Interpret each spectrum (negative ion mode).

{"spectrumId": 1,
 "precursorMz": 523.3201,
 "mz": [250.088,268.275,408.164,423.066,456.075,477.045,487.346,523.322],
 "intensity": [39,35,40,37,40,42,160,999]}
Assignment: Tentative composition C30H48ClO5-. Collision energy 27.5.

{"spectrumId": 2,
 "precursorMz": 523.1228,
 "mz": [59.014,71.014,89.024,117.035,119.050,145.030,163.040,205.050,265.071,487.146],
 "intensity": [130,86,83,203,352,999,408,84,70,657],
 "ion": ["C2H3O2-","C3H3O2-","C3H5O3-","C8H5O-","C8H7O-","C9H5O2-","C9H7O3-","C11H9O4-","C13H13O6-","C21H27O13- (loss of HCl)"]}
Assignment: [M+Cl]- of C21H28O13; probably O=C(C=Cc1ccc(O)cc1)OCC1OC(O)C(OC2OC(CO)C(O)C(O)C2O)C(O)C1O or a near isomer. Estimated probability 0.86. Collision energy 27.5.
Ranked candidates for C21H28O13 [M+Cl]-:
- O=C(C=Cc1ccc(O)cc1)OCC1OC(OCC2OC(O)C(O)C(O)C2O)C(O)C(O)C1O: 6%
- O=C(C=Cc1ccc(O)cc1)OCC1OC(OC2C(CO)OC(O)C(O)C2O)C(O)C(O)C1O (in silico): 4%
- O=C(C=Cc1ccc(O)cc1)OCC1OC(O)C(OC2OC(CO)C(O)C(O)C2O)C(O)C1O: 4%
- not listed: 86%

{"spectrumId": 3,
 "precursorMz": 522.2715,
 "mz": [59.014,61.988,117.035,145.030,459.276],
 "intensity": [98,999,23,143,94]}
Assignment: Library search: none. Ranked ion formulas (unconfirmed): C27H40NO9- 0.60. Assuming C27H40NO9-: fragments: 145.030 C9H5O2-, 59.014 C2H3O2-. Collision energy 27.5.

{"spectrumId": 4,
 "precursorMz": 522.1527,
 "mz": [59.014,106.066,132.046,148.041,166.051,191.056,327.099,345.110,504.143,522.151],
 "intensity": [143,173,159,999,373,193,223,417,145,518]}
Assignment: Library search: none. Formula: undetermined. Precursor loses H2O to 504.143. By mass alone: 106.066 C7H8N-, 59.014 C2H3O2-. Collision energy 27.5.

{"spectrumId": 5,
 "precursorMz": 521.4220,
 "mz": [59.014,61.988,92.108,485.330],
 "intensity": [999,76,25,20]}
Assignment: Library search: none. Ranked ion formulas (unconfirmed): C32H57O5- 0.23. By mass alone: 59.014 C2H3O2-. Collision energy 27.5.

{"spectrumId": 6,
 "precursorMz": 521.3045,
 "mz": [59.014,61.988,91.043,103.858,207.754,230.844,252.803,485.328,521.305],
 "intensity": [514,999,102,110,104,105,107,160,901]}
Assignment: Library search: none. Formula: undetermined. Precursor loses HCl to 485.328. By mass alone: 59.014 C2H3O2-. Collision energy 27.5.

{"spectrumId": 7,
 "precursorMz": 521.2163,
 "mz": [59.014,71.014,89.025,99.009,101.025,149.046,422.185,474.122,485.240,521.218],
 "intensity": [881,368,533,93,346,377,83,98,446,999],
 "ion": ["C2H3O2-","C3H3O2-","C3H5O3-","C4H3O3-","C4H5O3-","C5H9O5-","","","C24H37O10- (loss of HCl)","precursor"]}
Assignment: Likely formula C24H38O10 ([M+Cl]-, ion C24H38ClO10-). Estimated probability 0.71. Collision energy 27.5.

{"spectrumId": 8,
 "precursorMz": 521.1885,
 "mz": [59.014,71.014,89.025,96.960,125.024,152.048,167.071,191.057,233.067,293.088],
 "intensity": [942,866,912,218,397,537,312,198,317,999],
 "ion": ["C2H3O2-","C3H3O2-","C3H5O3-","","C6H5O3-","C8H8O3-•","C9H11O3-","C7H11O6-","C9H13O7-","C11H17O9-"]}
Assignment: Likely formula C21H32O12 ([M+HCOO]-, ion C22H33O14-). Estimated probability 0.78. Collision energy 27.5.

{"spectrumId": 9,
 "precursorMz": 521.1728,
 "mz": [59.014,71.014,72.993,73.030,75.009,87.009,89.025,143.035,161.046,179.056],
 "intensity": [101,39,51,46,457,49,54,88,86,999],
 "ion": ["C2H3O2-","","C2HO3-","C3H5O2-","C2H3O3-","C3H3O3-","C3H5O3-","C6H7O4-","C6H9O5-","C6H11O6-"]}
Assignment: Tentative composition C18H33O17-. Estimated probability 0.67. Collision energy 27.5.

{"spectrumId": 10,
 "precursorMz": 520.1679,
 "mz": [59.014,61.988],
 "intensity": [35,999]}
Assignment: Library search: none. Ranked ion formulas (unconfirmed): C21H30NO14- 0.69. Collision energy 27.5.

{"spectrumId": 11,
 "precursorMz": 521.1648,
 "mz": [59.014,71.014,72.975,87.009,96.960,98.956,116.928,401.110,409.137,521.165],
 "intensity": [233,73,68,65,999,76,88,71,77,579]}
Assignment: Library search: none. Formula: undetermined. By mass alone: 87.009 C3H3O3-, 71.014 C3H3O2-, 59.014 C2H3O2-. Collision energy 27.5.

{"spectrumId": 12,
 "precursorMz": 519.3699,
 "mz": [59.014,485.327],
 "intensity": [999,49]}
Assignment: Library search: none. Ranked ion formulas (unconfirmed): C31H51O6- 0.17. By mass alone: 59.014 C2H3O2-. Collision energy 27.5.

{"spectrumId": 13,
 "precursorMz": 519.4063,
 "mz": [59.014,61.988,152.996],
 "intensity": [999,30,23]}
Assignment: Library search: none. Ranked ion formulas (unconfirmed): C32H55O5- 0.09. By mass alone: 59.014 C2H3O2-. Collision energy 27.5.

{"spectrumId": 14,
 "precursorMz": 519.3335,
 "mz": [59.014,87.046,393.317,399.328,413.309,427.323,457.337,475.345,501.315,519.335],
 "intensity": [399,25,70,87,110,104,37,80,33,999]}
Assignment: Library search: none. Formula: undetermined. Precursor loses CO2 to 475.345. By mass alone: 87.046 C4H7O2-, 59.014 C2H3O2-. Collision energy 27.5.

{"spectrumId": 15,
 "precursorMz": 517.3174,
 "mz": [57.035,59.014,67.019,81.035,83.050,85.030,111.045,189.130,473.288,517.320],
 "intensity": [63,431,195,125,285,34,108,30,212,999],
 "ion": ["C3H5O-","C2H3O2-","C4H3O-","C5H5O-","C5H7O-","C4H5O2-","C6H7O2-","C13H17O-","","precursor"]}
Assignment: Tentative composition C30H45O7-. Estimated probability 0.70. Collision energy 27.5.

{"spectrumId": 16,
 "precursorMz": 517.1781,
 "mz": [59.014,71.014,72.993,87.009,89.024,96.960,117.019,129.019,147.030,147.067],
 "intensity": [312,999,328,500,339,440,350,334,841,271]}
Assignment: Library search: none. Ranked ion formulas (unconfirmed): C20H29N4O12- 0.34. By mass alone: 147.067 C6H11O4-, 147.030 C5H7O5-, 129.019 C5H5O4-, 117.019 C4H5O4-, 89.024 C3H5O3-, 87.009 C3H3O3-, 72.993 C2HO3-, 71.014 C3H3O2-, 59.014 C2H3O2-. Collision energy 27.5.

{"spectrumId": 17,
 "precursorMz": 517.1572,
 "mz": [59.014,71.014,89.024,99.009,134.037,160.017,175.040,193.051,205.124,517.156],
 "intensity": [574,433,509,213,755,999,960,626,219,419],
 "ion": ["C2H3O2-","C3H3O2-","C3H5O3-","C4H3O3-","C8H6O2-•","","C10H7O3-","C10H9O4-","C13H17O2-","precursor"]}
Assignment: [M-H]- of C22H30O14; a weak lead is COc1cc(C=CC(=O)OCC2OC(CO)(OC3OC(CO)C(O)C(O)C3O)C(O)C2O)ccc1O or something close to it. Estimated probability 0.52. Collision energy 27.5.
Ranked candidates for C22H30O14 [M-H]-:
- Arillatose B, COc1cc(C=CC(=O)OCC2OC(OC3(CO)OC(CO)C(O)C3O)C(O)C(O)C2O)ccc1O: 16%
- COc1cc(C=CC(=O)OCC2OC(CO)(OC3OC(CO)C(O)C(O)C3O)C(O)C2O)ccc1O: 7%
- not listed: 77%

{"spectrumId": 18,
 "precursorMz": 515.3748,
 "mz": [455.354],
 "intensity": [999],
 "ion": ["C30H47O3- (loss of C2H4O2)"]}
Assignment: Tentative composition C32H51O5-. Estimated probability 0.52. Collision energy 27.5.

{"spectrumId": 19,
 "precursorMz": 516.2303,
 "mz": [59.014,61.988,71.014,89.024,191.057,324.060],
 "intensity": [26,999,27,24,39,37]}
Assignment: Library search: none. Formula: undetermined. Collision energy 27.5.

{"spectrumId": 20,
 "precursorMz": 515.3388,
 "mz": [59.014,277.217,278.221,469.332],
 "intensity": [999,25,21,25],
 "ion": ["C2H3O2-","","",""]}
Assignment: Tentative composition C31H47O6-. Estimated probability 0.54. Collision energy 27.5.

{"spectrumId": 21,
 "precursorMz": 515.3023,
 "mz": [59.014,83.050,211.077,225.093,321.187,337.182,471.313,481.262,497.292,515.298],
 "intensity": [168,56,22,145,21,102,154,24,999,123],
 "ion": ["C2H3O2-","C5H7O-","","C15H13O2-","","C22H25O3-","C29H43O5- (loss of CO2)","","C30H41O6- (loss of H2O)","precursor"]}
Assignment: Likely formula C30H44O7 ([M-H]-, ion C30H43O7-). Estimated probability 0.84. Collision energy 27.5.
Ranked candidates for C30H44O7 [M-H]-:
- COC1CC(OC2CCC3(C)C(CCC4C3CCC3(C)C(C5=CC(=O)OC5)=CCC43O)C2)OC(C)C1O: 11%
- Adynerin, COC1CC(OC2CCC3(C)C(CCC45OC46CCC(C4=CC(=O)OC4)C6(C)CCC35)C2)OC(C)C1O: 5%
- COC1CC(OC2CCC3(C)C(CCC4C5C(O)C=C(C6=CC(=O)OC6)C5(C)CCC43)C2)OC(C)C1O: 4%
- not listed: 80%

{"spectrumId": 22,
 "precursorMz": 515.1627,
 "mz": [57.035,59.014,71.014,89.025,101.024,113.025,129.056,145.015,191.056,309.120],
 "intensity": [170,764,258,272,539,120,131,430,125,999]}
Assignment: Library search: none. Ranked ion formulas (unconfirmed): C19H31O16- 0.56; C20H27N4O12- 0.17. Assuming C19H31O16-: peaks explained: 309.120 C12H21O9-, 191.056 C7H11O6-, 145.015 C5H5O5-, 129.056 C6H9O3-, 113.025 C5H5O3-, 101.024 C4H5O3-, 89.025 C3H5O3-, 71.014 C3H3O2-, 59.014 C2H3O2-, 57.035 C3H5O-. Collision energy 27.5.

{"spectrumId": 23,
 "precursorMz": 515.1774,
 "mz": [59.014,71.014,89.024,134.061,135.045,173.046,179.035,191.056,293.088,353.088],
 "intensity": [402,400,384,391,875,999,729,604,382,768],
 "ion": ["C2H3O2-","C3H3O2-","C3H5O3-","","C8H7O2-","C7H9O5-","C9H7O4-","C7H11O6-","C11H17O9-","C16H17O9-"]}
Assignment: Tentative composition C23H31O13-. Estimated probability 0.89. Collision energy 27.5.

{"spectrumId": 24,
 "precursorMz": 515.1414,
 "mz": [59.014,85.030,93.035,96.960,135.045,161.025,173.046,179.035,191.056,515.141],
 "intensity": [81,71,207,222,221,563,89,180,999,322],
 "ion": ["C2H3O2-","C4H5O2-","C6H5O-","","C8H7O2-","C9H5O3-","C7H9O5-","C9H7O4-","C7H11O6-","precursor"]}
Assignment: [M-H]- of C22H28O14; a weak lead is O=C(C=Cc1ccc(OC2OC(CO)C(O)C(O)C2O)c(O)c1)OC1CC(O)(C(=O)O)CC(O)C1O or something close to it. Estimated probability 0.52. Collision energy 27.5.
Ranked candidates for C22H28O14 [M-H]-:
- O=C(C=Cc1ccc(OC2OC(CO)C(O)C(O)C2O)c(O)c1)OC1CC(O)(C(=O)O)CC(O)C1O: 34%
- 4-O-(4-O-glucopyranosylcaffeoyl)quinic acid, O=C(C=Cc1ccc(OC2OC(CO)C(O)C(O)C2O)c(O)c1)OC1C(O)CC(O)(C(=O)O)CC1O: 4%
- not listed: 62%

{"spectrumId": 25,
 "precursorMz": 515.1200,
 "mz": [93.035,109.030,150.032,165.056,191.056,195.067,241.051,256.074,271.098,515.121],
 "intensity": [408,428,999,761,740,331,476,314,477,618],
 "ion": ["C6H5O-","C6H5O2-","C8H6O3-•","C9H9O3-","C7H11O6-","C10H11O4-","C14H9O4-","C15H12O4-•","C16H15O4-","precursor"]}
Assignment: Likely formula C25H24O12 ([M-H]-, ion C25H23O12-). Estimated probability 0.85. Collision energy 27.5.
Ranked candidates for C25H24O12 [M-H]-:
- Isochlorogenic acid A, O=C(C=Cc1ccc(O)c(O)c1)OC1CC(O)(C(=O)O)CC(OC(=O)C=Cc2ccc(O)c(O)c2)C1O: 9%
- O=C(C=Cc1ccc(O)c(O)c1)OC1C(O)CCC(OC(=O)C=Cc2ccc(O)c(O)c2)(C(=O)O)C1O: 5%
- O=C(C=Cc1ccc(O)c(O)c1)OOC1CC(O)(C(=O)O)CCC1OC(=O)C=Cc1ccc(O)c(O)c1: 5%
- 3,4-di-O-caffeoylquinic acid, O=C(C=Cc1ccc(O)c(O)c1)OC1CC(O)(C(=O)O)CC(O)C1OC(=O)C=Cc1ccc(O)c(O)c1: 5%
- O=C(C=Cc1ccc(O)c(O)c1)OC1CC(O)(C(=O)O)CC(O)C1OC(=O)C=Cc1cc(O)cc(O)c1: 4%
- not listed: 72%

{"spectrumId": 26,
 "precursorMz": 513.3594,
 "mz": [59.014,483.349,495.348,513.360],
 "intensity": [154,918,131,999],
 "ion": ["C2H3O2-","C31H47O4- (loss of CH2O)","C32H47O4- (loss of H2O)","precursor"]}
Assignment: Tentative composition C32H49O5-. Estimated probability 0.79. Collision energy 27.5.

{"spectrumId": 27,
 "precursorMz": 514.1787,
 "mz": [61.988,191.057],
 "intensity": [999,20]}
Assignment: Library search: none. Ranked ion formulas (unconfirmed): C19H32NO15- 0.55. Collision energy 27.5.

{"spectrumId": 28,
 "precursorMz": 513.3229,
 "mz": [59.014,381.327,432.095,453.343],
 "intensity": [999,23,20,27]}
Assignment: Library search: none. Ranked ion formulas (unconfirmed): C32H41N4O2- 0.24; C31H45O6- 0.11. By mass alone: 59.014 C2H3O2-. Collision energy 27.5.

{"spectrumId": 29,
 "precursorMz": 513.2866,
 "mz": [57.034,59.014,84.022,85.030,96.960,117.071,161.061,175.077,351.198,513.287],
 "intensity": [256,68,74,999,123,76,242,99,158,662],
 "ion": ["C3H5O-","C2H3O2-","","C4H5O2-","","C9H9-","C10H9O2-","C11H11O2-","C23H27O3-","precursor"]}
Assignment: Tentative composition C30H41O7-. Estimated probability 0.51. Collision energy 27.5.

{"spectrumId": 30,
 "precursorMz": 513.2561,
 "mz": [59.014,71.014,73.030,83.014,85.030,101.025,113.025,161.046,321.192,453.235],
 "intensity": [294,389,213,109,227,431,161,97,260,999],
 "ion": ["C2H3O2-","C3H3O2-","C3H5O2-","C4H3O2-","C4H5O2-","C4H5O3-","C5H5O3-","C6H9O5-","C15H29O7-","C20H37O11- (loss of C2H4O2)"]}
Assignment: Likely formula C20H38O11 ([M+CH3COO]-, ion C22H41O13-). Estimated probability 0.87. Collision energy 27.5.

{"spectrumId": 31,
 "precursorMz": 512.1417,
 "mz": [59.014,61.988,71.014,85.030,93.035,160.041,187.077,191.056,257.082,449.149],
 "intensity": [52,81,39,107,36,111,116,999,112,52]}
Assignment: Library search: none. Ranked ion formulas (unconfirmed): C22H26NO13- 0.66. The first would be C22H27NO13 as [M-H]-. Assuming C22H26NO13-: main product ions: 257.082 C15H13O4-, 191.056 C7H11O6-, 187.077 C12H11O2-, 160.041 C9H6NO2-, 85.030 C4H5O2-, 59.014 C2H3O2-. Collision energy 27.5.

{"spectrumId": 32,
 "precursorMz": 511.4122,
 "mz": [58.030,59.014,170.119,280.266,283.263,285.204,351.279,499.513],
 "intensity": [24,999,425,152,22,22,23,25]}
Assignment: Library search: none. Ranked ion formulas (unconfirmed): C29H55N2O5- 0.30. By mass alone: 170.119 C9H16NO2-, 59.014 C2H3O2-. Collision energy 27.5.

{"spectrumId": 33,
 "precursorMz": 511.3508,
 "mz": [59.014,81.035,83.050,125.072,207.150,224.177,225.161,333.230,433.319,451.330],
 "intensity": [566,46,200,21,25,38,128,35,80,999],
 "ion": ["C2H3O2-","C5H5O-","C5H7O-","","","","C12H21N2O2-","","C24H41N4O3- (loss of C2H6O3)","C24H43N4O4- (loss of C2H4O2)"]}
Assignment: Tentative composition C26H47N4O6-. Estimated probability 0.85. Collision energy 27.5.

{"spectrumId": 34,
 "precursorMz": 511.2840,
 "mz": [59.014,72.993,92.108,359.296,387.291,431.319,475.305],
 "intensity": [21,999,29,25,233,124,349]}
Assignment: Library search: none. Formula: undetermined. Precursor loses HPO3 to 431.319. By mass alone: 72.993 C2HO3-. Collision energy 27.5.

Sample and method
Organism listed for the study: Crataegus pinnatifida
MS platform: Q Exactive
Dataset: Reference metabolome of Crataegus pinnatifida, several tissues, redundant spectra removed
